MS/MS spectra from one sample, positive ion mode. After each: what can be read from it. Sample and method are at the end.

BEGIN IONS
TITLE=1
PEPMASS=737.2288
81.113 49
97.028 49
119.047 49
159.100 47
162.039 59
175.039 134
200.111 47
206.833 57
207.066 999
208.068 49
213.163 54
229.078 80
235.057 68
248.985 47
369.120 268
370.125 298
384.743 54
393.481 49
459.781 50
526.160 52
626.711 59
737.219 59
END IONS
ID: Tentative composition C34H41O18+. Retention 3.4 min.
Chance of each structure for C34H42O19 [M+H-H2O]+: 0.10 3',6-Disinapoylsucrose, COc1cc(C=CC(=O)OCC2OC(OC3(CO)OC(CO)C(O)C3OC(=O)C=Cc3cc(OC)c(O)c(OC)c3)C(O)C(O)C2O)cc(OC)c1O; 0.90 none of these
Annotated peaks: 97.028 C5H5O2+; 159.100 C8H15O3+; 175.039 C10H7O3+; 207.066 C11H11O4+; 213.163 C16H21+; 369.120 C17H21O9+

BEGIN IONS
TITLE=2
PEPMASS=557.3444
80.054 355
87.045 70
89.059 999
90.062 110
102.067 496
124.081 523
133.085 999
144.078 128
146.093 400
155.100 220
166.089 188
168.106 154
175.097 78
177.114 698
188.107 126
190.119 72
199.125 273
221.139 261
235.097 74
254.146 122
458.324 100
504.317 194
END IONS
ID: Fragments with one fitting formula: 89.059 C4H9O2+, 87.045 C4H7O2+. Commonly read as 89.059 (polyethylene glycol unit), though other structures fit. No formula scored well. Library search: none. Retention 4.3 min.

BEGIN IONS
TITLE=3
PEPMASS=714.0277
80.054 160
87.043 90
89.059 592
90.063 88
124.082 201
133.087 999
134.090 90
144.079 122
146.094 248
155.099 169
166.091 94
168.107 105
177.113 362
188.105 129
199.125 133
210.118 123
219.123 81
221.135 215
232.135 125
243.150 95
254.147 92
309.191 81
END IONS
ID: Fragments with one fitting formula: 89.059 C4H9O2+, 87.043 C4H7O2+. Commonly read as 89.059 (polyethylene glycol unit), though other structures fit. No formula scored well. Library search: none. Retention 4.3 min.

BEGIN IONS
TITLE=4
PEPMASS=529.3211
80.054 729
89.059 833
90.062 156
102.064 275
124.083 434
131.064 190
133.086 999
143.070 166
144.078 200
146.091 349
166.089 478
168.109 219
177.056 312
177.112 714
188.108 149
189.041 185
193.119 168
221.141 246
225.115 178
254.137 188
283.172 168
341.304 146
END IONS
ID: Tentative composition C24H49O12+. Retention 4.3 min.
Chance of each structure for C24H50O13 [M+H-H2O]+: 0.30 dodecaethylene glycol, OCCOCCOCCOCCOCCOCCOCCOCCOCCOCCOCCOCCO; 0.70 none of these
Annotated peaks: 89.059 C4H9O2+; 133.086 C6H13O3+; 143.070 C7H11O3+; 177.056 C10H9O3+; 177.112 C8H17O4+; 189.041 C7H9O6+; 283.172 C19H23O2+; 341.304 C21H41O3+

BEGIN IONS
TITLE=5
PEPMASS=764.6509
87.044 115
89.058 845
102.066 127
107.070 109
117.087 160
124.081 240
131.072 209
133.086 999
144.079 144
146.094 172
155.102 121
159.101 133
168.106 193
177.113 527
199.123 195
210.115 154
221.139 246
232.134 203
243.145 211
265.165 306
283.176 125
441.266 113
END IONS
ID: Fragments with one fitting formula: 107.070 C4H11O3+, 89.058 C4H9O2+, 87.044 C4H7O2+. Commonly read as 89.058 (polyethylene glycol unit), though other structures fit. No formula scored well. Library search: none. Retention 4.4 min.

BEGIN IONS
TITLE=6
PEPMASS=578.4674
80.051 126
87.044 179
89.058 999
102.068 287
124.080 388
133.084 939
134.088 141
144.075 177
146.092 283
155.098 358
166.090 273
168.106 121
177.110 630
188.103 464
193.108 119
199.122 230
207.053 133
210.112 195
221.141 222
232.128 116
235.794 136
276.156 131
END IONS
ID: Fragments with one fitting formula: 144.075 C5H10N3O2+, 87.044 C4H7O2+, 80.051 C5H6N+. No formula scored well. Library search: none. Retention 4.4 min.

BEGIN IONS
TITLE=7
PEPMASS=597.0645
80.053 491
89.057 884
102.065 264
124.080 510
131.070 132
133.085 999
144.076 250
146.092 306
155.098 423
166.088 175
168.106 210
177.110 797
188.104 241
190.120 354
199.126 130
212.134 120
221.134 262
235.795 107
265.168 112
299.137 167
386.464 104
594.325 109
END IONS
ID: Fragments with one fitting formula: 102.065 C3H8N3O+. No formula scored well. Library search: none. Retention 4.4 min.

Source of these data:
Organism: Homo sapiens
Mass spectrometer: impact
Clinical group: healthy
Material: feces
Extract: ethanol-water (9:1)
Time: day 12
Method: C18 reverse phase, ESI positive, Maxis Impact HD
Project: Malawi Legume Study
Tags: Stool, metabolomics
Accession: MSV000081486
